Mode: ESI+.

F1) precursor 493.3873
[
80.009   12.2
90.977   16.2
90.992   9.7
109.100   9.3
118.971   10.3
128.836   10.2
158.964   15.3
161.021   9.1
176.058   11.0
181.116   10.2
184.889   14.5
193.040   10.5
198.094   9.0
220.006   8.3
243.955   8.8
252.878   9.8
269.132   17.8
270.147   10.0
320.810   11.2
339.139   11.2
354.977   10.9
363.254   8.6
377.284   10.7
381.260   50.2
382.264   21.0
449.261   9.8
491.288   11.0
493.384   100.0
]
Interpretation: Tentative composition C28H54NaO5+. A better scan would help confirm this. tR 682 s.

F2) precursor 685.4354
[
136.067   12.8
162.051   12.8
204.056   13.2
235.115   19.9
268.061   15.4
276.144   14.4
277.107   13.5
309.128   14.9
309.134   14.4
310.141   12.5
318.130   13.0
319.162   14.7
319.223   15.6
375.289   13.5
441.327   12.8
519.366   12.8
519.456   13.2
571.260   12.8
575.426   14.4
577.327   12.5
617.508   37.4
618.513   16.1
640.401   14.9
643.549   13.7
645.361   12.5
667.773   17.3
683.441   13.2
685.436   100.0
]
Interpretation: Tentative composition C42H63NaO4P+. This ion alone may not settle the call. tR 634 s.

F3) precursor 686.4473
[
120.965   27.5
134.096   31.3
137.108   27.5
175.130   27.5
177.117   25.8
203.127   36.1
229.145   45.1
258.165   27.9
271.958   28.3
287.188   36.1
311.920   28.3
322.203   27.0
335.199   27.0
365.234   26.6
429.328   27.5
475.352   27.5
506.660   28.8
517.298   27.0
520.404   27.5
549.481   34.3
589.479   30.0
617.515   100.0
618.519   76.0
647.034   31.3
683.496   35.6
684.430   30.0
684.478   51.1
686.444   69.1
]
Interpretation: Low-mass fragments fit 137.108 C8H13N2+, 134.096 C9H12N+. tR 633 s.

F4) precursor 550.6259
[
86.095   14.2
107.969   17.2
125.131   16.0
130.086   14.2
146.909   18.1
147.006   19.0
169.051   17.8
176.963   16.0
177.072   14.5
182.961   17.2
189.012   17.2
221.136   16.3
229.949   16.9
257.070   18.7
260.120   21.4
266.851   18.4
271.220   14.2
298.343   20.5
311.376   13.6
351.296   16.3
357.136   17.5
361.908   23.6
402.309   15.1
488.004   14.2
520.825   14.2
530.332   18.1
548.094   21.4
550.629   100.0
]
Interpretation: Tentative composition C38H80N+. A better scan would help confirm this. Much of the strong signal is not assigned to this ion. tR 670 s.

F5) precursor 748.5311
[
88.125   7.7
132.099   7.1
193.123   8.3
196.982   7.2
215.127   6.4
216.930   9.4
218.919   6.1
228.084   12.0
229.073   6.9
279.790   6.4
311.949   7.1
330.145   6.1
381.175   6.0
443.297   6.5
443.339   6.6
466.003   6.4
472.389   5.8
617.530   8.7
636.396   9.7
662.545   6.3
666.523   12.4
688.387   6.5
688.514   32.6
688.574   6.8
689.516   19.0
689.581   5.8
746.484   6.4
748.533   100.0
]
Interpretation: Tentative composition C41H75NNaO9+. This ion alone may not settle the call. (p = 0.69). tR 658 s.
Peaks: 193.123 C12H17O2+; 215.127 C11H19O4+; 617.530 C36H73O7+; 748.533 C41H75NNaO9+ precursor

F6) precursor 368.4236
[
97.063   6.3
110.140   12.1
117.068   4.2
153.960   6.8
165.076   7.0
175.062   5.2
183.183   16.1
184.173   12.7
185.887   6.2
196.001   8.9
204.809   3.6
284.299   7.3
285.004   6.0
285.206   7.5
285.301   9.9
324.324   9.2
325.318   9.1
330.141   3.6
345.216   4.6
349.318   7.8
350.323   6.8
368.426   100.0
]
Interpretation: Tentative composition C25H54N+. A better scan would help confirm this. tR 623 s.

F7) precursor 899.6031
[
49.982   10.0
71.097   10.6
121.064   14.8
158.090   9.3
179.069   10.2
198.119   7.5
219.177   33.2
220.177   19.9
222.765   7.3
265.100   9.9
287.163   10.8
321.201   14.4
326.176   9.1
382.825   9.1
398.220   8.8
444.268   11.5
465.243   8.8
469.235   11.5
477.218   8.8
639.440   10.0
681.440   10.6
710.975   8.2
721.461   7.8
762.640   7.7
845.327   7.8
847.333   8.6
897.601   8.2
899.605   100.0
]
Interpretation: Tentative composition C56H83O9+. This ion alone may not settle the call. tR 609 s.

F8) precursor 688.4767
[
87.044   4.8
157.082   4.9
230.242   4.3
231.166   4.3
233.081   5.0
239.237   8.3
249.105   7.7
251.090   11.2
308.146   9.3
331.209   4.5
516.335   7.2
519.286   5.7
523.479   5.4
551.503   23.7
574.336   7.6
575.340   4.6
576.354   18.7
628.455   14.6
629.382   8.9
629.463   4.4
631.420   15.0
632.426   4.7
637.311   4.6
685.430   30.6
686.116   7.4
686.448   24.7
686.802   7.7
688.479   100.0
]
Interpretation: Neutral losses: C2H4O2 to 628.455. Low-mass fragments fit 87.044 C4H7O2+. tR 613 s.

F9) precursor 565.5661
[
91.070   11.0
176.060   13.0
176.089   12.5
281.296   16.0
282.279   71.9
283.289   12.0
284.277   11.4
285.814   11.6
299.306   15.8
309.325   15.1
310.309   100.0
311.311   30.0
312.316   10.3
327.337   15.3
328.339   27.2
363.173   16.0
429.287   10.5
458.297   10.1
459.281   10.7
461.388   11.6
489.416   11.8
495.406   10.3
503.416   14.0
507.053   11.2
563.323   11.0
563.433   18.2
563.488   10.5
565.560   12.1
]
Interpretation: Tentative composition C36H73N2O2+. tR 627 s.

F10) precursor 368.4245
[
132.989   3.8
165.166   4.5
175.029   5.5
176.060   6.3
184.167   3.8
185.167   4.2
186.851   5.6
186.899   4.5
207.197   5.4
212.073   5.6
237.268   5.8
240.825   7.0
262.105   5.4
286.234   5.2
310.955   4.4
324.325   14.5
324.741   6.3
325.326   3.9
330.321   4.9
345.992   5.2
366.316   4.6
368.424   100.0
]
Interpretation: Tentative composition C25H54N+. A better scan would help confirm this. tR 654 s.

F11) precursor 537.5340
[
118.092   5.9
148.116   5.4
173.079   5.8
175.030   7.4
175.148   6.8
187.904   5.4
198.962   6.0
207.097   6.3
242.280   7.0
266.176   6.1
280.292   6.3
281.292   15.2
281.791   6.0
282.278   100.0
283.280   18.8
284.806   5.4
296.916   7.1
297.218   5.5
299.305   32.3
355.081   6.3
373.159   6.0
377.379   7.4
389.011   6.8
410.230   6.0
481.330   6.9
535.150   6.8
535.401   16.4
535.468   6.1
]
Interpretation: Tentative composition C34H69N2O2+. Likely class: Fatty Acyls. (p = 0.69). tR 644 s.
Candidates for C34H68N2O2 [M+H]+, with the chance of each: N-[2-(hexadecanoylamino)ethyl]hexadecanamide, CCCCCCCCCCCCCCCC(=O)NCCNC(=O)CCCCCCCCCCCCCCC, p=38%; 2-hexyl-N-[2-(2-hexyldecanoylamino)ethyl]decanamide, CCCCCCCCC(CCCCCC)C(=O)NCCNC(=O)C(CCCCCC)CCCCCCCC, p=4%; something else, p=58%
Peaks: 175.148 C13H19+; 281.292 C18H37N2+; 282.278 C18H36NO+; 299.305 C18H39N2O+; 377.379 C26H49O+

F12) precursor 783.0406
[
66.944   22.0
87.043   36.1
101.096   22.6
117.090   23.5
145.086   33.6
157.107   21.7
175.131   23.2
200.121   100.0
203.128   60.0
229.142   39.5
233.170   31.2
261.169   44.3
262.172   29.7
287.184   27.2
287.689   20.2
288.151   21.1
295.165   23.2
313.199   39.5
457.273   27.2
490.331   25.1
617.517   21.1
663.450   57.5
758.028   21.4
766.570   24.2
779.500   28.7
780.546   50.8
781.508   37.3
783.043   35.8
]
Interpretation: Low-mass fragments fit 87.043 C4H7O2+. tR 628 s.

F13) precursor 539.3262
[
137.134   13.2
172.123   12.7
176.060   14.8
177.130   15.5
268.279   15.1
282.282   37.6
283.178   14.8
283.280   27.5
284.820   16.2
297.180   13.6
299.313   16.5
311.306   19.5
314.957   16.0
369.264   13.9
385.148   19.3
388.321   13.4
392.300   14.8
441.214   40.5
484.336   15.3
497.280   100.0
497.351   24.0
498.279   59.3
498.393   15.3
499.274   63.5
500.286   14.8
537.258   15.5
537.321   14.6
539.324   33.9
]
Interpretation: Composition C31H49NaO4P+; not identified further. This ion alone may not settle the call. Much of the strong signal is not assigned to this ion. tR 623 s.

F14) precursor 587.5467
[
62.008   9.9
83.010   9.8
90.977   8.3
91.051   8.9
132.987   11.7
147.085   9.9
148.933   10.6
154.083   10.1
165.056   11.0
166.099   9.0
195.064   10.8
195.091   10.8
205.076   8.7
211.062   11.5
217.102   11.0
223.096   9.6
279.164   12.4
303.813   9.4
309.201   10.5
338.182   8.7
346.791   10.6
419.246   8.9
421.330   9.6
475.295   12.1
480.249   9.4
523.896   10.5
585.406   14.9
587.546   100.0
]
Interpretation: Tentative composition C36H72N2NaO2+. This ion alone may not settle the call. tR 620 s.

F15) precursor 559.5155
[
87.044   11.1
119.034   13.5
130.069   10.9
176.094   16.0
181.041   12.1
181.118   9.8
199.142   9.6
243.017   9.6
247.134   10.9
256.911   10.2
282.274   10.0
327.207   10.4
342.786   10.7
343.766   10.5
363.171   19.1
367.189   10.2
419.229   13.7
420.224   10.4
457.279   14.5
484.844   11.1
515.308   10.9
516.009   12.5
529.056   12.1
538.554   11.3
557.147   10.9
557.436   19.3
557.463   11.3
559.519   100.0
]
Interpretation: Tentative composition C34H68N2NaO2+. This ion alone may not settle the call. Much of the strong signal is not assigned to this ion. tR 626 s.

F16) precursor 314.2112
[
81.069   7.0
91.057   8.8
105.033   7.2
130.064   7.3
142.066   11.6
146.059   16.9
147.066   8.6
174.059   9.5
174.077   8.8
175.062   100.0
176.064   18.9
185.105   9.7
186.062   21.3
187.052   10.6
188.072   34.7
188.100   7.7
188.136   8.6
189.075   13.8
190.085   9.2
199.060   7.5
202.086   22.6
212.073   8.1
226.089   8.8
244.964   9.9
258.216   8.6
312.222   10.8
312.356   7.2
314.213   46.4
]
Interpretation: Likely formula C20H27NO2 ([M+H]+, ion C20H28NO2+). (p = 0.85). tR 613 s.
Candidates for C20H27NO2 [M+H]+, with the chance of each: 1-hydroxy-2-[(Z)-undec-4-enyl]quinolin-4-one, CCCCCCC=CCCCc1cc(=O)c2ccccc2n1O, p=18%; 1-methoxy-3-methyl-2-[(E)-non-2-enyl]quinolin-4-one, CCCCCCC=CCc1c(C)c(=O)c2ccccc2n1OC, p=6%; something else, p=76%
Peaks: 81.069 C6H9+; 105.033 C7H5O+; 130.064 C9H8N+; 142.066 C10H8N+; 146.059 C9H8NO+; 190.085 C11H12NO2+; 202.086 C12H12NO2+; 314.213 C20H28NO2+ precursor

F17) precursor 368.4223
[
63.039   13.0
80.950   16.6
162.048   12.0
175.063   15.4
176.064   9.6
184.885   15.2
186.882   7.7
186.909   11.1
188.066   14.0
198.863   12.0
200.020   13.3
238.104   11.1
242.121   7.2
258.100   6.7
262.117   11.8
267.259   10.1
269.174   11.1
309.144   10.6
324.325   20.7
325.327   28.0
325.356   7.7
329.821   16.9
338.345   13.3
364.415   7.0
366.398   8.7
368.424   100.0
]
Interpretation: Tentative composition C25H54N+. A better scan would help confirm this. Much of the strong signal is not assigned to this ion. tR 685 s.

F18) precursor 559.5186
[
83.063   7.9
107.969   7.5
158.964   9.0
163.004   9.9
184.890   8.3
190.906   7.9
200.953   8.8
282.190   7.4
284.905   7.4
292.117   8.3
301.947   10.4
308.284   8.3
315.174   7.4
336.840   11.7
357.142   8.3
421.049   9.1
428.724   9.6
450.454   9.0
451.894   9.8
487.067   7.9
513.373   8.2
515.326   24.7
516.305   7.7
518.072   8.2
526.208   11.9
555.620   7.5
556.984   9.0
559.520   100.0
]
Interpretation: Tentative composition C34H68N2NaO2+. This ion alone may not settle the call. tR 663 s.

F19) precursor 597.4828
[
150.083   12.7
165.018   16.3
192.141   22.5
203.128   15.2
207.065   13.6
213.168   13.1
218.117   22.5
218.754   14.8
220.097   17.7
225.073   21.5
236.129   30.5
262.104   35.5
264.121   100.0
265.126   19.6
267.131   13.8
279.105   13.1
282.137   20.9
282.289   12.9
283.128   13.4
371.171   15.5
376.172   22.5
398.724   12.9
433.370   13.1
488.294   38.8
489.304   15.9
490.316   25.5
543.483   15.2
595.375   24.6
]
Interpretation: Tentative composition C34H65N2O6+. This ion alone may not settle the call. tR 623 s.

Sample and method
Source: Pseudomonas aeruginosa
Acquired on: maXis
Preparation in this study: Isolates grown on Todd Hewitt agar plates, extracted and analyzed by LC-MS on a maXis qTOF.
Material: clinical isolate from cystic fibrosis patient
Medium: Todd Hewitt agar
Dataset: CF Strains Todd Hewitt Agar
Keywords: Cystic fibrosis, bacterial isolates
